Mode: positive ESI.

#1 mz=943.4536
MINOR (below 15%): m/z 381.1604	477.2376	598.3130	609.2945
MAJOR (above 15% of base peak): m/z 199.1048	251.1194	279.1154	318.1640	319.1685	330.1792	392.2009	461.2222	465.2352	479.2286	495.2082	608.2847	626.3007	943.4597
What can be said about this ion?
Ion formula probably C45H67N8O12S+. Retention 5.3 min.

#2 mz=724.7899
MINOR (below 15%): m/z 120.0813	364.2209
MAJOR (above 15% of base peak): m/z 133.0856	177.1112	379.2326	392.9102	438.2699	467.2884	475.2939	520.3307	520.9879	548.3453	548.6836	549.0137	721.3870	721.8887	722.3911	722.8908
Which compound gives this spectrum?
Low-mass fragments fit 120.0813 C8H10N+. No confident formula. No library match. Retention 5.1 min.

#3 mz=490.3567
MINOR (below 15%): m/z 121.0655 [C8H9O+]	147.1177 [C11H15+]	161.0970 [C11H13O+]	165.0923 [C10H13O2+]	178.1241	179.1076 [C11H15O2+]	274.2269	384.2998	413.3266	472.3470
MAJOR (above 15% of base peak): m/z 161.1330 [C12H17+]	255.2123 [C19H27+]	273.2236	383.2968 [C26H39O2+]	412.3237 [C27H42NO2+ loss of C2H6O3]	430.3347 [C27H44NO3+ loss of C2H4O2]	431.3390	490.3557 [C29H48NO5+ precursor]
Which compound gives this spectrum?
Ion formula probably C29H48NO5+. This scan alone may not settle the call. Retention 4.8 min.
Candidates for C29H47NO5 [M+H]+, with the chance of each: CC(=O)OC1CC2C3CCC4C(=O)C(O)CCC4(C)C3CCC2(C)C1C(C)C1NCC(C)CC1O 7%; CC(=O)OC1CC(CO)CNC12OC1CC3C4CCC5CC(O)CCC5(C)C4CCC3(C)C1C2C (in silico) 3%; not listed 90%

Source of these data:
The study covers: Homo sapiens, Rattus norvegicus
Instrument: maXis
Preparation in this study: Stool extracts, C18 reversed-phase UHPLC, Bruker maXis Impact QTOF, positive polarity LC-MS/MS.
Material: stool
Method: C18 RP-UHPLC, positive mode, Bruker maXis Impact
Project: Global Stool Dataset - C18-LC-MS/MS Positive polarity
Keywords: Stool
Accession: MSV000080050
